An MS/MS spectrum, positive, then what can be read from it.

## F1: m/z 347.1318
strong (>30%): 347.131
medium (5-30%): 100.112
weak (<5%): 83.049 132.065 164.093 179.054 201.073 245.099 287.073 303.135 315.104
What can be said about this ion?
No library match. Formula: undetermined. Mass differences fit CH4O to 315.104, C6H10O4 to 201.073. Fragments with one fitting formula: 164.093 C7H10N5+, 132.065 C5H10NO3+, 100.112 C6H14N+, 83.049 C5H7O+. tR 80 s.

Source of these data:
Source given for the study: environmental samples
MS platform: Q Exactive
Preparation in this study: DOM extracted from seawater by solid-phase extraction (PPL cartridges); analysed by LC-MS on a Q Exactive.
Run details: extract: solid-phase extraction (PPL); material: coral reef seawater dissolved organic matter; method: Q Exactive LC-MS; setting: coral reef
Dataset: DOM - Curacao Coral Reef
